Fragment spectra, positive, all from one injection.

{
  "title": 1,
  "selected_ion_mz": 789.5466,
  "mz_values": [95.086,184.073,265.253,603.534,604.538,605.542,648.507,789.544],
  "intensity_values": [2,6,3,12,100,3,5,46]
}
The ion is C42H79NO10P+. What was isolated is the M+1 isotope of that ion. It comes off at 413 s. CE 21.

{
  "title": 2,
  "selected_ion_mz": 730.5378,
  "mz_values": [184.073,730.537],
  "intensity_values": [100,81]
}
The ion is C40H77NO8P+. Class: Glycerophospholipids. Confidence 0.91. It comes off at 409 s. CE 21.

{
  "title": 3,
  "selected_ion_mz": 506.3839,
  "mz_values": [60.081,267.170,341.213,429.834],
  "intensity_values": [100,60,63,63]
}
Best ion formula, uncertain: C30H52NO5+. This scan alone may not settle the call. Much of the strong signal is not assigned to this ion. It comes off at 412 s. CE 21.

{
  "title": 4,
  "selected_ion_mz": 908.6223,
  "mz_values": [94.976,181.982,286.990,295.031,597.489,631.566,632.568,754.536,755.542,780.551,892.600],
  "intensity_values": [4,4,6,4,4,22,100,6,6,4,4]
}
Best ion formula, uncertain: C47H91NO13P+. It comes off at 430 s. CE 21.

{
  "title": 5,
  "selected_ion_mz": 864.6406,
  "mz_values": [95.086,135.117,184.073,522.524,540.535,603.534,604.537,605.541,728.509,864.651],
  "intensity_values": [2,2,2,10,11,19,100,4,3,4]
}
Best ion formula, uncertain: C46H90NO13+. This spectrum alone may not be enough to confirm it. The spectrum may be mixed. It comes off at 403 s. CE 21.

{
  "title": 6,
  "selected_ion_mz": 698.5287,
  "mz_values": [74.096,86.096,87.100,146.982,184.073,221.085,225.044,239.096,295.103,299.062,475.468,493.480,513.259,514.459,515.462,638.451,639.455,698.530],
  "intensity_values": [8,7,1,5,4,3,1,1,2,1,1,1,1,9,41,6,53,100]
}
Losses from the precursor: C3H9N to 639.455. The ion is C37H75N2NaO6P+. What was isolated is the M+1 isotope of that ion. Confidence 0.95. It comes off at 383 s. CE 21.

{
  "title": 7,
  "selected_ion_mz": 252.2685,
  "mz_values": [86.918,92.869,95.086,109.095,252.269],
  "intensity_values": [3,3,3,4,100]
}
The ion is C17H34N+. This scan alone may not settle the call. It comes off at 414 s. CE 21.

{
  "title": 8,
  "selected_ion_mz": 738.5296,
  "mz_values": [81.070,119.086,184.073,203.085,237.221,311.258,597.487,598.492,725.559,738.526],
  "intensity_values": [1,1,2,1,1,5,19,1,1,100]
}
Probably HexCer 34:1;O2, C40H77NO8, as [M+K]+. This ion alone may not settle the call. Confidence 0.86. It comes off at 408 s. CE 21.

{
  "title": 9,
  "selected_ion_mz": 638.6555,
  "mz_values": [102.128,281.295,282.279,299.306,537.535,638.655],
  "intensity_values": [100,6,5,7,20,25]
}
Formula candidates: C40H84N3O2+ 0.63. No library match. It comes off at 406 s. CE 21.

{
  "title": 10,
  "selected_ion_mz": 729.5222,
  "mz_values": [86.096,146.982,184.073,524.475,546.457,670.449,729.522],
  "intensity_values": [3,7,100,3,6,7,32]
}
Best ion formula, uncertain: C38H76NNaO8P+. Class: Glycerophospholipids. What was isolated is the M+1 isotope of that ion. Confidence 0.77. It comes off at 415 s. CE 21.

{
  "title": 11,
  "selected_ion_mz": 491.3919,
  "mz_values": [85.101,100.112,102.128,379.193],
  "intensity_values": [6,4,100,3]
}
Best ion formula, uncertain: C30H52NO4+. What was isolated is the M+1 isotope of that ion. Confidence 0.72. It comes off at 362 s. CE 21.

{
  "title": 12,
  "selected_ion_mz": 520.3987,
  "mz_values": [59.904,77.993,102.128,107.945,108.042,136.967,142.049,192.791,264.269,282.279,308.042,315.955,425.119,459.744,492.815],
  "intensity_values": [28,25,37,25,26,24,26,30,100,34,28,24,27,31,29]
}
Formula candidates: C31H54NO5+ 0.09. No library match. It comes off at 361 s. CE 21.

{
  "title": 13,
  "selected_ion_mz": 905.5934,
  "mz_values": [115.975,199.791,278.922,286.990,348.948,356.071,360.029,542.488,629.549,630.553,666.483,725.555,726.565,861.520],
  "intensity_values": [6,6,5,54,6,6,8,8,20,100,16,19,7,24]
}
The ion is C47H87NO13P+. What was isolated is the M+1 isotope of that ion. It comes off at 411 s. CE 21.

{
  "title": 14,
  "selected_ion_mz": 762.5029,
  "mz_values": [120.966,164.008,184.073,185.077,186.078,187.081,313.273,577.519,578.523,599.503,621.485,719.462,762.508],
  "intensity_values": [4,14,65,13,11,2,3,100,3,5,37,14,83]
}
Losses from the precursor: C2H8NO4P to 621.485. Best ion formula, uncertain: C41H74NNaO8P+. Class: Glycerophospholipids. This ion alone may not settle the call. Confidence 0.90. The spectrum may be mixed. It comes off at 430 s. CE 21.

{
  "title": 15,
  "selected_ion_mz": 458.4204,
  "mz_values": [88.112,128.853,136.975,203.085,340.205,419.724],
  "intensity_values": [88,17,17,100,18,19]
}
Best ion formula, uncertain: C27H56NO4+. It comes off at 361 s. CE 21.

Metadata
Source: Homo sapiens; human cytomegalovirus
MS platform: Thermo Orbitrap Exploris 240
Material: cultured primary fibroblast cells
Time: 72 hours post infection
Treatment: HCMV infection with vehicle (water)
Strain: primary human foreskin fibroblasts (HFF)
Method: positive mode, reversed phase C18
Sample metadata: dna synthesis inhibtor: H20 Time
Dataset: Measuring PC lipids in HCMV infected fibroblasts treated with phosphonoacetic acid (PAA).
